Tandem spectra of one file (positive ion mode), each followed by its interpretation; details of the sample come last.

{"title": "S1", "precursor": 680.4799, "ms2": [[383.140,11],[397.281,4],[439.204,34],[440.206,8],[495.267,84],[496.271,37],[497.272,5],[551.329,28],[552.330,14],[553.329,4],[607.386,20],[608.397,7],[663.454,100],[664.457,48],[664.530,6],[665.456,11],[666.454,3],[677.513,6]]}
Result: Likely Tris(2,4-di-tert-butylphenyl)phosphate, CC(C)(C)c1ccc(OP(=O)(Oc2ccc(C(C)(C)C)cc2C(C)(C)C)Oc2ccc(C(C)(C)C)cc2C(C)(C)C)c(C(C)(C)C)c1 (C42H63O4P, [M+NH4]+). Likely class: Organic phosphoric acids and derivatives. Confidence 0.78. Retention 672 s.
Peak formulas, by exact mass: m/z 663.454 C42H64O4P+ (loss of NH3); m/z 551.329 C34H48O4P+ (loss of C8H19N); m/z 495.267 C30H40O4P+ (loss of C12H27N); m/z 439.204 C26H32O4P+; m/z 383.140 C22H24O4P+
Ranked candidates for C42H63O4P [M+NH4]+: Tris(2,4-di-tert-butylphenyl)phosphate, CC(C)(C)c1ccc(OP(=O)(Oc2ccc(C(C)(C)C)cc2C(C)(C)C)Oc2ccc(C(C)(C)C)cc2C(C)(C)C)c(C(C)(C)C)c1 78%; something else 22%

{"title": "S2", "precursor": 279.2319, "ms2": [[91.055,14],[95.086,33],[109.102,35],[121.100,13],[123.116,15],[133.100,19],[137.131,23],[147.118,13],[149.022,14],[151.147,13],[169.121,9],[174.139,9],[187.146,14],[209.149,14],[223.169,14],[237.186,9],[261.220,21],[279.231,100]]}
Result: Composition C18H31O2+; not identified further. This scan alone may not settle the call. Retention 446 s.

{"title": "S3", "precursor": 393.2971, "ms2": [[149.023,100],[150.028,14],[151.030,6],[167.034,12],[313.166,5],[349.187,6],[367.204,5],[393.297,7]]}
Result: Likely formula C22H42O4 ([M+Na]+, ion C22H42NaO4+). Retention 606 s.

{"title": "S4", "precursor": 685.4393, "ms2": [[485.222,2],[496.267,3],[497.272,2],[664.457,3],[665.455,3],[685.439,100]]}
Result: Ion formula probably C42H63NaO4P+. This ion alone may not settle the call. Retention 705 s.

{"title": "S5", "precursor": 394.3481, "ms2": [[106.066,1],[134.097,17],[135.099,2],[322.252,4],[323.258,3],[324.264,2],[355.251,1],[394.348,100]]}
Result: Likely DODPA, CC(C)(C)CC(C)(C)c1ccc(Nc2ccc(C(C)(C)CC(C)(C)C)cc2)cc1 (C28H43N, [M+H]+). Likely class: Benzene and substituted derivatives. Confidence 0.71. Retention 658 s.
Peak formulas, by exact mass: m/z 394.348 precursor; m/z 322.252 C23H32N+ from *C(C)(C)c1ccc(Nc2ccc(C(C)(C)CC(C)(C)C)cc2)cc1; m/z 134.097 C9H12N+; m/z 106.066 C7H8N+
Ranked candidates for C28H43N [M+H]+: DODPA, CC(C)(C)CC(C)(C)c1ccc(Nc2ccc(C(C)(C)CC(C)(C)C)cc2)cc1 71%; CCCCCC(C)(C)c1ccc(Nc2ccc(C(C)(C)CCCCC)cc2)cc1 12%; CCC(C)(C)C(C)(C)c1ccc(Nc2ccc(C(C)(C)C(C)(C)CC)cc2)cc1 4%; something else 13%

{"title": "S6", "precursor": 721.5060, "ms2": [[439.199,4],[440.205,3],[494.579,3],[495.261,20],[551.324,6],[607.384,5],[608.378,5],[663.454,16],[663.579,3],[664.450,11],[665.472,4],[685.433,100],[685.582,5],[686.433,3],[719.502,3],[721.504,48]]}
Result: Ion formula probably C44H70N2O4P+. This ion alone may not settle the call. Some main peaks are unassigned, so the spectrum may be mixed. Retention 673 s.

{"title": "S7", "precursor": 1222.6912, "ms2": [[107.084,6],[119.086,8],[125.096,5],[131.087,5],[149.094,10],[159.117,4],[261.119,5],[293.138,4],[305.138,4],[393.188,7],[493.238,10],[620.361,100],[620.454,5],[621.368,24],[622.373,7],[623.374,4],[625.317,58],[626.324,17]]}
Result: Fragments with one fitting formula: 125.096 C8H13O+, 119.086 C9H11+. Retention 203 s.

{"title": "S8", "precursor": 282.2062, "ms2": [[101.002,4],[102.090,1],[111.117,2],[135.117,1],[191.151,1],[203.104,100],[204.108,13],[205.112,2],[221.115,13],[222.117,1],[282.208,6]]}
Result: Composition C16H28NO3+; not identified further. This scan alone may not settle the call. Some main peaks are unassigned, so the spectrum may be mixed. Retention 196 s.

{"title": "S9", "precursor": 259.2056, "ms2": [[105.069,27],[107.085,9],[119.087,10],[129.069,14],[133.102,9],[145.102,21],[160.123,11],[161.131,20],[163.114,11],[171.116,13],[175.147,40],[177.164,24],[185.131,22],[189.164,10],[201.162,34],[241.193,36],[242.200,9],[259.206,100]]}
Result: Composition C18H27O+; not identified further. Retention 448 s.

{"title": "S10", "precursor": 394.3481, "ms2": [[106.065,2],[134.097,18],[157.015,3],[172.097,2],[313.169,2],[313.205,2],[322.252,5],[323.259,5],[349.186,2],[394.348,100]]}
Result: Tentatively DODPA, CC(C)(C)CC(C)(C)c1ccc(Nc2ccc(C(C)(C)CC(C)(C)C)cc2)cc1 (C28H43N, [M+H]+). Confidence 0.67. Retention 657 s.
Peak formulas, by exact mass: m/z 394.348 precursor; m/z 323.259 C23H33N+•; m/z 322.252 C23H32N+ (loss of C5H12); m/z 134.097 C9H12N+; m/z 106.065 C7H8N+
Ranked candidates for C28H43N [M+H]+: DODPA, CC(C)(C)CC(C)(C)c1ccc(Nc2ccc(C(C)(C)CC(C)(C)C)cc2)cc1 67%; CCCCCC(C)(C)c1ccc(Nc2ccc(C(C)(C)CCCCC)cc2)cc1 12%; CCC(C)(C)C(C)(C)c1ccc(Nc2ccc(C(C)(C)C(C)(C)CC)cc2)cc1 4%; something else 17%

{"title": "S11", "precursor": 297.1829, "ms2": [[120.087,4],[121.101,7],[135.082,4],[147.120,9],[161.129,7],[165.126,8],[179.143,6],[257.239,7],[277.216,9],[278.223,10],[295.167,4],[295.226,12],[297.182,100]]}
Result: Composition C18H26NaO2+; not identified further. This ion alone may not settle the call. Retention 343 s.

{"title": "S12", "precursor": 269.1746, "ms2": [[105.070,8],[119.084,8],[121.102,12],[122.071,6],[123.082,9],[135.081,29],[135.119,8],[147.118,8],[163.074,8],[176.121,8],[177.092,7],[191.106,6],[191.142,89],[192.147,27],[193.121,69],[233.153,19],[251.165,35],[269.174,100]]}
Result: Composition C15H25O4+; not identified further. This scan alone may not settle the call. Confidence 0.96. Retention 180 s.
Peak formulas, by exact mass: m/z 269.174 precursor; m/z 251.165 C15H23O3+ (loss of H2O); m/z 233.153 C15H21O2+ (loss of 2 H2O); m/z 191.142 C13H19O+ (loss of C2H6O3); m/z 191.106 C12H15O2+ (loss of C3H10O2); m/z 135.081 C9H11O+ (loss of C6H14O3); m/z 105.070 C8H9+ (loss of C7H16O4)

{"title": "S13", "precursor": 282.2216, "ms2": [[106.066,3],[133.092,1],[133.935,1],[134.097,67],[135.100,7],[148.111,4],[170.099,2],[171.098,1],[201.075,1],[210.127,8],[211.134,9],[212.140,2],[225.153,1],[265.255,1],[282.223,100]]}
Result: Tentatively N-phenyl-4-(2,4,4-trimethylpentan-2-yl)aniline, CC(C)(C)CC(C)(C)c1ccc(Nc2ccccc2)cc1 (C20H27N, [M+H]+). Confidence 0.57. Retention 508 s.
Peak formulas, by exact mass: m/z 282.223 precursor; m/z 211.134 C15H17N+•; m/z 210.127 C15H16N+ (loss of C5H12); m/z 148.111 C10H14N+ (loss of C10H14); m/z 134.097 C9H12N+ (loss of C11H16); m/z 106.066 C7H8N+ (loss of C13H20)
Ranked candidates for C20H27N [M+H]+: N-phenyl-4-(2,4,4-trimethylpentan-2-yl)aniline, CC(C)(C)CC(C)(C)c1ccc(Nc2ccccc2)cc1 57%; DBDPA, CC(C)(C)c1ccc(Nc2ccc(C(C)(C)C)cc2)cc1 10%; 4-(2-methylheptan-2-yl)-N-phenylaniline, CCCCCC(C)(C)c1ccc(Nc2ccccc2)cc1 6%; something else 27%

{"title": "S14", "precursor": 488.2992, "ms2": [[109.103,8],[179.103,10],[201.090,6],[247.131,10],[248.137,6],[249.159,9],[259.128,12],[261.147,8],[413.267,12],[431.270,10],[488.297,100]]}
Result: Composition C26H43NNaO6+; not identified further. This scan alone may not settle the call. Confidence 0.93. Retention 183 s.
Peak formulas, by exact mass: m/z 488.297 precursor; m/z 247.131 C13H20NaO3+; m/z 179.103 C9H16NaO2+

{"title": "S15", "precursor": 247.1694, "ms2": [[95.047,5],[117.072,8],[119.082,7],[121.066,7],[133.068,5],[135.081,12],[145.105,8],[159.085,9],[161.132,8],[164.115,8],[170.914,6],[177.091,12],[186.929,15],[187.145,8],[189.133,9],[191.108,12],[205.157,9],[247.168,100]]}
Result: Ion formula probably C16H23O2+. Retention 300 s.

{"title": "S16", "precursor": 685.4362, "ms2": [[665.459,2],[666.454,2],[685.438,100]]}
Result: Ion formula probably C42H63NaO4P+. This ion alone may not settle the call. Retention 670 s.

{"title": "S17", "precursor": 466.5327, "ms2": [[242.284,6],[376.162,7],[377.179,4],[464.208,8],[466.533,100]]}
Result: Ion formula probably C32H68N+. This scan alone may not settle the call. Retention 724 s.

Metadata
Organism: Cyanobacteria
Instrument: maXis
Dataset: Cyanobacteria Plate 32 33 34
Tags: cyanobacterial extracts
